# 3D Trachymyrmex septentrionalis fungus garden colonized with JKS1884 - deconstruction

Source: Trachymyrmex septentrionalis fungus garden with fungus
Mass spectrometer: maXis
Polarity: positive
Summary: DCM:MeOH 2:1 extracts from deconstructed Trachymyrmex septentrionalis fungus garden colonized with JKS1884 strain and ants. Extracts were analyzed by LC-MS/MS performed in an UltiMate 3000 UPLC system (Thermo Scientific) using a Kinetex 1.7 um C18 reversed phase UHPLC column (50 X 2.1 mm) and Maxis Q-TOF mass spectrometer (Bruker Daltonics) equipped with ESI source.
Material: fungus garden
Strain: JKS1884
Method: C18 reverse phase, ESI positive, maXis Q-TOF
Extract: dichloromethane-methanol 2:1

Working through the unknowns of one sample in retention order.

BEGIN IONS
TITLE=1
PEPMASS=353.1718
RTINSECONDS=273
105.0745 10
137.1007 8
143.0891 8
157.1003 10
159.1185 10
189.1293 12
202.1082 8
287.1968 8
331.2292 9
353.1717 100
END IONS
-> Tentative composition C20H26NaO4+.

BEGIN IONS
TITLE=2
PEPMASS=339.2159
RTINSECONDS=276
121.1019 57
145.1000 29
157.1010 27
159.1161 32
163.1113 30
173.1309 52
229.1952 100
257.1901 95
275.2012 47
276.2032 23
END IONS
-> Mass differences fit CH2O2 + H2O to 275.2012. Likely formula C19H30O5 ([M+H]+, ion C19H31O5+). A better scan would help confirm this.

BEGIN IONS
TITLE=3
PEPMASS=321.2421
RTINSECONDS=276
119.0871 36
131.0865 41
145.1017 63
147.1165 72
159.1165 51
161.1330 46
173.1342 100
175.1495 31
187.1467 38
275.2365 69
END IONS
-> Mass differences fit CH2O2 to 275.2365. Main product ions: 275.2365 C19H31O+, 147.1165 C11H15+. Likely formula C20H32O3 ([M+H]+, ion C20H33O3+).

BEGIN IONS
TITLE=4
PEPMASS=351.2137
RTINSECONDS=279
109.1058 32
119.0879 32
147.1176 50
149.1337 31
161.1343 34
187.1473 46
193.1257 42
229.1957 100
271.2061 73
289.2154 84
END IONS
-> Fragments with one fitting formula: 147.1176 C11H15+. No formula scored well. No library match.

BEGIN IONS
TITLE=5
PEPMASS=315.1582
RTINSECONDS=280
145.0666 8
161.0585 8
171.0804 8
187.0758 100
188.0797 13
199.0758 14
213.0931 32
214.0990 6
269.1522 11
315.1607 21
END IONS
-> Peaks explained: 199.0758 C13H11O2+, 187.0758 C12H11O2+. Tentatively CC(=O)c1ccc2c(c1)C(=O)CC1C(C)(C(=O)O)CCCC21C (C19H22O4, [M+H]+). Likely class: Prenol lipids.
Candidates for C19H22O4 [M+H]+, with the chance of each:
  CC(=O)c1ccc2c(c1)C(=O)CC1C(C)(C(=O)O)CCCC21C: 58%
  other: 42%

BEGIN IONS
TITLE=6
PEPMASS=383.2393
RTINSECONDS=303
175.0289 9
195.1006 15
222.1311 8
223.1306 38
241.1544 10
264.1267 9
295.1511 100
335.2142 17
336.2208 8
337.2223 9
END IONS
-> Likely formula C19H36O6 ([M+Na]+, ion C19H36NaO6+). A better scan would help confirm this.

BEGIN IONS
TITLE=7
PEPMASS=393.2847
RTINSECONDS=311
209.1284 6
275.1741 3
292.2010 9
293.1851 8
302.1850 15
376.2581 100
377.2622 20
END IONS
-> Mass differences fit NH3 to 376.2581. Tentatively CC(C)(C)C(=O)Nc1cc(NC(=O)C(C)(C)C)cc(NC(=O)C(C)(C)C)c1 (C21H33N3O3, [M+NH4]+). Likely class: Benzene and substituted derivatives.
Candidates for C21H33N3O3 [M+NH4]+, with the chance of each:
  CC(C)(C)C(=O)Nc1cc(NC(=O)C(C)(C)C)cc(NC(=O)C(C)(C)C)c1: 67%
  N-[3,5-bis(2-methylbutanoylamino)phenyl]-2-methylbutanamide, CCC(C)C(=O)Nc1cc(NC(=O)C(C)CC)cc(NC(=O)C(C)CC)c1: 5%
  other: 28%

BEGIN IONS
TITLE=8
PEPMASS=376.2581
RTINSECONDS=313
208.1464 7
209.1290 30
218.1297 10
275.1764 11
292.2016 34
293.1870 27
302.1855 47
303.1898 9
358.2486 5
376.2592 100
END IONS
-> Mass differences fit H2O to 358.2486. Assigned ions: 302.1855 C17H24N3O2+, 292.2016 C16H26N3O2+, 209.1290 C11H17N2O2+. Tentatively CC(C)(C)C(=O)Nc1cc(NC(=O)C(C)(C)C)cc(NC(=O)C(C)(C)C)c1 (C21H33N3O3, [M+H]+). Likely class: Benzene and substituted derivatives.
Candidates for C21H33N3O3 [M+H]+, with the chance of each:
  CC(C)(C)C(=O)Nc1cc(NC(=O)C(C)(C)C)cc(NC(=O)C(C)(C)C)c1: 70%
  other: 30%

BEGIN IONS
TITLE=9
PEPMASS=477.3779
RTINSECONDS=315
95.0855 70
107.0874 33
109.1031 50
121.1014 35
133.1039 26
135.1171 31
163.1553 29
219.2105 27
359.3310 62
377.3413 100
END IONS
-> Tentative composition C26H53O7+. Another ion of the same compound would help confirm this.

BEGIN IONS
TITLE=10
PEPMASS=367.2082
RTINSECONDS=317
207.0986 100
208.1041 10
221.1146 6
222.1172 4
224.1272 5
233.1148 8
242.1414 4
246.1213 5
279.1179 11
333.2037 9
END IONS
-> Tentatively the lipid FA 18:2;O4 (C18H32O6, [M+Na]+).

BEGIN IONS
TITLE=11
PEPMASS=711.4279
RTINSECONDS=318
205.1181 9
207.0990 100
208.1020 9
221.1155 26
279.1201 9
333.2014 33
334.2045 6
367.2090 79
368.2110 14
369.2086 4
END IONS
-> Tentative composition C36H64NaO12+.

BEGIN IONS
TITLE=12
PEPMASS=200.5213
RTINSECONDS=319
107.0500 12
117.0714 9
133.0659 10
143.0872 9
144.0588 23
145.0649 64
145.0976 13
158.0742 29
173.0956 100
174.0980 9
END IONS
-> No formula scored well. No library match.

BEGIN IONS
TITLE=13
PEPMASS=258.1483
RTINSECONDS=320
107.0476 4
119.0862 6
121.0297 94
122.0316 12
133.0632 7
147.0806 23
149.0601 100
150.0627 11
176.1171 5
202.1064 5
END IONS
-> Tentative composition C16H20NO2+. Another ion of the same compound would help confirm this.

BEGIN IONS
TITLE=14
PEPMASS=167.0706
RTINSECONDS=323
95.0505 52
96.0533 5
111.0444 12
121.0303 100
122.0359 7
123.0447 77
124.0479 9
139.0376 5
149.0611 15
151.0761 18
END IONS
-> Mass differences fit H2O to 149.0611, C2H6O to 121.0303. Assigned ions: 123.0447 C7H7O2+, 111.0444 C6H7O2+. Tentative composition C9H11O3+.

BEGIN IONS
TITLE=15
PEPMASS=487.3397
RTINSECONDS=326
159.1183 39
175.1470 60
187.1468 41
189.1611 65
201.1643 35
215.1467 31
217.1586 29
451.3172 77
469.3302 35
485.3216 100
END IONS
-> Mass differences fit H2O to 469.3302. Composition C30H47O5+; not identified further. A better scan would help confirm this.

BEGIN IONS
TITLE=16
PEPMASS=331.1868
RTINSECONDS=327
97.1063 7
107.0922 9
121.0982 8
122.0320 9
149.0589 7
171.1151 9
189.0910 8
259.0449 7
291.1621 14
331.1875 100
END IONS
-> Tentative composition C18H28NaO4+. A better scan would help confirm this.

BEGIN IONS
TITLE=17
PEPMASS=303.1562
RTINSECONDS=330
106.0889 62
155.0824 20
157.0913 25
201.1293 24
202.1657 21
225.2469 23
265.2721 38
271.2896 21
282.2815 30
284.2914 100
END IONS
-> Tentative composition C16H24NaO4+. A better scan would help confirm this.

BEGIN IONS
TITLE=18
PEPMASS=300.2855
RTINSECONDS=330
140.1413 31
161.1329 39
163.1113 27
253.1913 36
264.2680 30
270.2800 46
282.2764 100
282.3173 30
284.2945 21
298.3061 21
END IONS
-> Mass differences fit H2O to 282.2764. No formula scored well. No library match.

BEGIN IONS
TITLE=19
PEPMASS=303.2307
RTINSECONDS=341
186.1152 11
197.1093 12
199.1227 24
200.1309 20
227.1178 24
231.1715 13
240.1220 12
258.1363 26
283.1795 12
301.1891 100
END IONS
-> Tentative composition C20H31O2+. Much of the strong signal is not assigned to this ion.

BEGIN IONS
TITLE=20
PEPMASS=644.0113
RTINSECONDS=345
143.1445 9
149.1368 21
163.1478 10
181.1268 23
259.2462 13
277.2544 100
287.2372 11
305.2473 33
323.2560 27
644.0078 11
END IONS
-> Fragments with one fitting formula: 163.1478 C12H19+. No formula scored well. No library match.

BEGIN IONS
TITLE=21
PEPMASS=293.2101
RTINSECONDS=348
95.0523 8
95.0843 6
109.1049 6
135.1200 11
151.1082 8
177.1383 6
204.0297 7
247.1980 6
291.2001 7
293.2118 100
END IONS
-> Composition C18H29O3+; not identified further. A better scan would help confirm this.

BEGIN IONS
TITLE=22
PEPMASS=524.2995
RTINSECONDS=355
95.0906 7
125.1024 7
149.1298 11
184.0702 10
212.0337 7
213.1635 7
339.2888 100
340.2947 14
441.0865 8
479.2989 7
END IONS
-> Tentative composition C24H47NO9P+. Likely class: Glycerophospholipids.

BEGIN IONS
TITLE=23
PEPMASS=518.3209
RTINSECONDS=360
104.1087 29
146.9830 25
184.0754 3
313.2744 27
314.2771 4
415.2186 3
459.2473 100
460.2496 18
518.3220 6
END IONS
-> Mass differences fit C3H9N to 459.2473. Tentatively the lipid LPC 16:0 (C24H50NO7P, [M+Na]+). A better scan would help confirm this.

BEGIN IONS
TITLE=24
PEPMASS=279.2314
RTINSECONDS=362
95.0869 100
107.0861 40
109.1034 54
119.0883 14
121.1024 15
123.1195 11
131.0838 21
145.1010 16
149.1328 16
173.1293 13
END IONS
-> Composition C18H31O2+; not identified further. A better scan would help confirm this.

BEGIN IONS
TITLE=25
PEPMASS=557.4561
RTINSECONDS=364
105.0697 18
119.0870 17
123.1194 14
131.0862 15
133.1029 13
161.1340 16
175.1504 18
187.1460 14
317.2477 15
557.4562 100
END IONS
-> Tentative composition C36H61O4+. A better scan would help confirm this.

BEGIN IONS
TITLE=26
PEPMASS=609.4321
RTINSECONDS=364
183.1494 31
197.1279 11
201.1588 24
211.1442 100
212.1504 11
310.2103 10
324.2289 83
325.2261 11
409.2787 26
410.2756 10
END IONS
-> Likely formula C31H56N6O6 ([M+H]+, ion C31H57N6O6+).
Candidates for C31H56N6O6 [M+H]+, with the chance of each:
  CCC(C)C(NC(=O)C1CCCN1)C(=O)NC(CC(C)C)C(=O)NC(C)(C)C(=O)N1CCCC1C(=O)NC(CO)C(C)C: 12%
  other: 88%

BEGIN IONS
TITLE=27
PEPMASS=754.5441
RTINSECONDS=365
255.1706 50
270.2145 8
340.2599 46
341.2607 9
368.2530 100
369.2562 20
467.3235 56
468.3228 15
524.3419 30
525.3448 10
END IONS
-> Tentatively Hypocrin NPDG C, CCCCCCCC(=O)NC(C)(C)C(=O)NCC(=O)NC(CC(C)C)C(=O)NC(C)(C)C(=O)NCC(=O)NC(C(=O)NC(CO)CC(C)C)C(C)CC or a related isomer (C38H71N7O8, [M+H]+). Likely class: Polypeptides.

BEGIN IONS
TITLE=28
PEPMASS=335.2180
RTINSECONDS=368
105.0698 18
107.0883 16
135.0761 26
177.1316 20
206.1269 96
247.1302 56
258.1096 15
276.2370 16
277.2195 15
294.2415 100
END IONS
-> Tentative composition C18H32NaO4+. A better scan would help confirm this. Much of the strong signal is not assigned to this ion.

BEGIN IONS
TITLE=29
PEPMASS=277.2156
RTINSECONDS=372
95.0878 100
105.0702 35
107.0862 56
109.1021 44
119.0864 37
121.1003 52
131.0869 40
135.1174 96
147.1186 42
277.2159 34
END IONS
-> Peaks explained: 135.1174 C10H15+, 107.0862 C8H11+. Composition C18H29O2+; not identified further. Possibly formed in the source.

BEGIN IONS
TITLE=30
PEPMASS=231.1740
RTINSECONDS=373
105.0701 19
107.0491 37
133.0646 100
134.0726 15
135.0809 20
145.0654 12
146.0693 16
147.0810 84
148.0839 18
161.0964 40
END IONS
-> Tentative composition C16H23O+.
